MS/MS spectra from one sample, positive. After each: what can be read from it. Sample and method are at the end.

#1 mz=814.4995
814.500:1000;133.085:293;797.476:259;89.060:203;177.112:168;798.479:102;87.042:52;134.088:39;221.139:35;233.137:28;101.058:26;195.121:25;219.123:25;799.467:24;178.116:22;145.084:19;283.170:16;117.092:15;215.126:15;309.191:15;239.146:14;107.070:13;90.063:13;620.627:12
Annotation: Low-mass fragments fit 117.092 C6H13O2+, 89.060 C4H9O2+. Possible markers: 89.060 (polyethylene glycol unit). No formula scored well. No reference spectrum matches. tR 3.1 min.

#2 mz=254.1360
239.148:1000;133.085:417;103.039:352 <C4H7O3+>;207.122:227;89.060:173 <C4H9O2+>;121.087:130;151.097:86 <C6H15O4+>;131.068:72;87.043:69 <C4H7O2+>;177.115:63;147.063:62;235.120:47
Annotation: C11H21NNaO4+; most likely C11H21NO4 as [M+Na]+. No structure assigned. Another ion of the same compound would help confirm this. Confidence 0.76. tR 1.8 min.

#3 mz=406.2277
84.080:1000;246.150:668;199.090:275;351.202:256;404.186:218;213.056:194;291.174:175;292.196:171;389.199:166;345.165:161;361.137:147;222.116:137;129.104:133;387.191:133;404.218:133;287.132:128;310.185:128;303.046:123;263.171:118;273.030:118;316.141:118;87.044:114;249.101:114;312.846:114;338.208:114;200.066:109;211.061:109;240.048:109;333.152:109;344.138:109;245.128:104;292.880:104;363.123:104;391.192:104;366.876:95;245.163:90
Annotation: Losses from the precursor: NH3 to 389.199. Low-mass fragments fit 87.044 C4H7O2+, 84.080 C5H10N+. Possible markers: 84.080 (lysine or pipecolate immonium). No formula scored well. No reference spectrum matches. tR 2.4 min.

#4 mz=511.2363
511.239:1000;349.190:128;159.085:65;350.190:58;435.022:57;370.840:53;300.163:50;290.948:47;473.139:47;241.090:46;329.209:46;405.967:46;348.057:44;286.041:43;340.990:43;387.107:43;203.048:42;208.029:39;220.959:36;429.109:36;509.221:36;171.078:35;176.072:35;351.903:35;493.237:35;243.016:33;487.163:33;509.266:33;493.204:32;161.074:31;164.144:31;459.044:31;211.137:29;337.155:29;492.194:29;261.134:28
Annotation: Best ion formula, uncertain: C20H40NaO13+. Another ion of the same compound would help confirm this. tR 2.2 min.

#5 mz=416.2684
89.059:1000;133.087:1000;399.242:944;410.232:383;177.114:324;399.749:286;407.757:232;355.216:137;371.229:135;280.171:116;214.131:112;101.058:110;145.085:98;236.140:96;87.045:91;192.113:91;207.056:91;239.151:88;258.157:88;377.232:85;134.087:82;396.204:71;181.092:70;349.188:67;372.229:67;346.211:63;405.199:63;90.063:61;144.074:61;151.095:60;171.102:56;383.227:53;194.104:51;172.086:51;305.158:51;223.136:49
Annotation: Losses from the precursor: NH3 to 399.242. Low-mass fragments fit 172.086 C10H10N3+, 171.102 C9H15O3+, 89.059 C4H9O2+, 87.045 C4H7O2+. Possible markers: 89.059 (polyethylene glycol unit). No formula scored well. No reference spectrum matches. tR 3.1 min.

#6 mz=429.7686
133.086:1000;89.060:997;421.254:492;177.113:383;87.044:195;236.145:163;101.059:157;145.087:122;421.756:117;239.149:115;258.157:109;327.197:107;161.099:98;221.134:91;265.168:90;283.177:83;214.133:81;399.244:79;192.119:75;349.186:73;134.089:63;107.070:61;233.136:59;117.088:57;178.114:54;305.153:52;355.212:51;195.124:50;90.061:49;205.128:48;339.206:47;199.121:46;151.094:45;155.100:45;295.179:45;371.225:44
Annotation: Low-mass fragments fit 107.070 C4H11O3+, 89.060 C4H9O2+, 87.044 C4H7O2+. Possible markers: 89.060 (polyethylene glycol unit). No formula scored well. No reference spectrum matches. tR 3.1 min.

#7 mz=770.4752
770.476:1000 <precursor>;133.086:342;89.059:219 <C4H9O2+>;753.451:196 <C33H69O18+ (loss of NH3)>;177.113:179;754.449:84;87.044:32 <C4H7O2+>;145.085:31 <C7H13O3+>;221.143:27;101.060:25 <C5H9O2+>;134.089:22;755.448:22;189.109:19;239.152:16;283.177:16;175.098:15
Annotation: Best ion formula, uncertain: C33H72NO18+. Confidence 0.58. tR 3.0 min.

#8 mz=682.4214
682.422:1000 <precursor>;665.393:302 <C29H61O16+ (loss of NH3)>;133.086:259;89.059:158 <C4H9O2+>;666.399:139;613.336:82;177.112:80;667.408:26;189.113:26 <C9H17O4+>;101.062:25;233.137:23 <C11H21O5+>;134.089:21;145.084:20;175.097:19 <C8H15O4+>;87.044:18 <C4H7O2+>;614.338:16;680.404:16;221.134:15;679.390:15;195.122:15 <C8H19O5+>;647.382:13 <C29H59O15+ (loss of H2O + NH3)>;283.174:13 <C12H27O7+>;215.122:13;592.383:12
Annotation: C29H64NO16+; most likely C29H60O16 as [M+NH4]+. No structure assigned. Confidence 0.74. tR 2.9 min.
Chance of each structure for C29H60O16 [M+NH4]+: OCCOCCOCCOCCOCCOCCOCCOCC(O)COCCOCCOCCOCCOCCOCCO (in silico): 11% | other: 89%

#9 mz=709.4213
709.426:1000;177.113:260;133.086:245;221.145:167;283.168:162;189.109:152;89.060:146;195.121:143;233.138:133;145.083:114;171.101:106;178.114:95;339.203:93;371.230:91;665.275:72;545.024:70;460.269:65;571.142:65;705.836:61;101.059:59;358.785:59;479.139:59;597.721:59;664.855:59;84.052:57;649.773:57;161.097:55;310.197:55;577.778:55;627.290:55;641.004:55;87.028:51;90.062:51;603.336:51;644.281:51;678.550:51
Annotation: Low-mass fragments fit 89.060 C4H9O2+. Possible markers: 89.060 (polyethylene glycol unit). No formula scored well. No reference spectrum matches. tR 3.0 min.

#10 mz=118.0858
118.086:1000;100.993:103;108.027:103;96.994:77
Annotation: Best ion formula, uncertain: C5H12NO2+. tR 1.8 min.

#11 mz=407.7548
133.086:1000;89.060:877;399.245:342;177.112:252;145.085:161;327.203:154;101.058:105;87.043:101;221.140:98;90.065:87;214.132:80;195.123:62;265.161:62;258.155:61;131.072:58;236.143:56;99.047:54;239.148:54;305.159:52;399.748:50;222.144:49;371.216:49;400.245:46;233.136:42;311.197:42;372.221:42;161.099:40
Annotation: Low-mass fragments fit 89.060 C4H9O2+, 87.043 C4H7O2+. Possible markers: 89.060 (polyethylene glycol unit). No formula scored well. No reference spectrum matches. tR 3.1 min.

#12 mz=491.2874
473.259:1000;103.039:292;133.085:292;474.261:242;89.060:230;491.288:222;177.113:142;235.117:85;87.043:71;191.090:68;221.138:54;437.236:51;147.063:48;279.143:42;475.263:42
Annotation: Low-mass fragments fit 103.039 C4H7O3+, 89.060 C4H9O2+, 87.043 C4H7O2+. Possible markers: 89.060 (polyethylene glycol unit). No formula scored well. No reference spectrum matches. tR 2.7 min.

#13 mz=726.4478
726.449:1000 <precursor>;709.423:302 <C31H65O17+ (loss of NH3)>;133.086:223;89.060:156 <C4H9O2+>;177.113:111;710.426:96;189.111:30 <C9H17O4+>;145.084:22;711.424:21;131.070:21 <C6H11O3+>;221.138:20 <C10H21O5+>;87.042:17;101.057:13;277.165:13 <C13H25O6+>;175.097:12 <C8H15O4+>
Annotation: C31H68NO17+; most likely C31H64O17 as [M+NH4]+. No structure assigned. Confidence 0.80. tR 3.0 min.
Chance of each structure for C31H64O17 [M+NH4]+: OCCOCCOCCOCCOCCOCCOCCOCC(O)COCCOCCOCCOCCOCCOCCOCCO (in silico): 10% | other: 90%

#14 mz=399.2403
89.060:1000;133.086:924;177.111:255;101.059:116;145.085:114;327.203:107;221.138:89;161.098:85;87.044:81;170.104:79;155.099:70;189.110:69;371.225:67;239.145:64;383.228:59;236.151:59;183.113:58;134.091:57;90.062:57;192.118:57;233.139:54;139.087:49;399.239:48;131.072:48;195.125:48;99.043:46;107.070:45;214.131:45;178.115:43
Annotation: Low-mass fragments fit 89.060 C4H9O2+, 87.044 C4H7O2+. Possible markers: 89.060 (polyethylene glycol unit). No formula scored well. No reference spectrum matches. tR 3.1 min.

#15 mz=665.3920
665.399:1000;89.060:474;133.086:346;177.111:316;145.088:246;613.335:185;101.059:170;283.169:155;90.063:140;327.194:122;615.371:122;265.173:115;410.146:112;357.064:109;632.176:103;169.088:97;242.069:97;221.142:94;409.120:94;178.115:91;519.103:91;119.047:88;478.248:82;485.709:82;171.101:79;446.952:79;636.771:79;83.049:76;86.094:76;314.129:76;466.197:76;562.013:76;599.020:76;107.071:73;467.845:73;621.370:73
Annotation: Best ion formula, uncertain: C29H61O16+. This scan alone may not settle the call. tR 2.9 min.

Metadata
Sample origin: Homo sapiens
Acquired on: maXis impact HD
Study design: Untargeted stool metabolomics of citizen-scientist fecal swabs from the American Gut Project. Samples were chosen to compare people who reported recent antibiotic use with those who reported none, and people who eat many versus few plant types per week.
Material: stool (fecal swab)
Extract: 90% ethanol-water
Method: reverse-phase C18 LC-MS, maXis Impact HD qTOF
Study: American Gut Phase 1 - Metabolomics
